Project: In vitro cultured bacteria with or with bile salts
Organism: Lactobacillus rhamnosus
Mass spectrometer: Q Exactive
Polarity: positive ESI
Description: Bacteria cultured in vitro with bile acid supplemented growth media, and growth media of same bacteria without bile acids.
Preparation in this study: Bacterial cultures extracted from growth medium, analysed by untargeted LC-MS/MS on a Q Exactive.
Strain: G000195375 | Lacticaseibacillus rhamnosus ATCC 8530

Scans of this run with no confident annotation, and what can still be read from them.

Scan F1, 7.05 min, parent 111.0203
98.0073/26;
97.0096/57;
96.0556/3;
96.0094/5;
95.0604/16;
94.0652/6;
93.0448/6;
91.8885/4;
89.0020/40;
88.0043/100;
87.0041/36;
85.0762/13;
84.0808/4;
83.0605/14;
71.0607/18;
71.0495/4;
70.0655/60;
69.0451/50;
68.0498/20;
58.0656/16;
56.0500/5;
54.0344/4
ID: No formula scored well. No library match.

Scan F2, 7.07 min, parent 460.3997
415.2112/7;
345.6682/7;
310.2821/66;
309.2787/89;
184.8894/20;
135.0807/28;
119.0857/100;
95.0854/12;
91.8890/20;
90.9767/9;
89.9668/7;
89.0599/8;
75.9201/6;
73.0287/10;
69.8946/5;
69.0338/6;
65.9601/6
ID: By mass alone: 135.0807 C9H11O+, 119.0857 C9H11+, 95.0854 C7H11+, 89.0599 C4H9O2+, 73.0287 C3H5O2+, 69.0338 C4H5O+. No formula scored well. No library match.

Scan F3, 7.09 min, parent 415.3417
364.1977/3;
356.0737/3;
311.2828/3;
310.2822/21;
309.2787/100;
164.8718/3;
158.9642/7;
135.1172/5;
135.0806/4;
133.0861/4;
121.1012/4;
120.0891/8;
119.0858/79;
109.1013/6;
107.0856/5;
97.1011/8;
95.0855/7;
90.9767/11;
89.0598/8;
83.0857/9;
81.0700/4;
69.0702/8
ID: [M+H]+ of C24H46O5; a weak lead is 2-[2-(2-hydroxyethoxy)ethoxy]ethyl (Z)-octadec-9-enoate, CCCCCCCCC=CCCCCCCCC(=O)OCCOCCOCCO or something close to it. Class: Fatty Acyls. (p = 0.57).
Ranked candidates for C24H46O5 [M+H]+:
  2-[2-(2-hydroxyethoxy)ethoxy]ethyl (Z)-octadec-9-enoate, CCCCCCCCC=CCCCCCCCC(=O)OCCOCCOCCO (57%)
  none of these (43%)
Assigned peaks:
  309.2787 C20H37O2+
  135.1172 C10H15+
  135.0806 C9H11O+
  119.0858 C9H11+
  109.1013 C8H13+
  107.0856 C8H11+
  97.1011 C7H13+
  95.0855 C7H11+
  83.0857 C6H11+
  81.0700 C6H9+
  69.0702 C5H9+
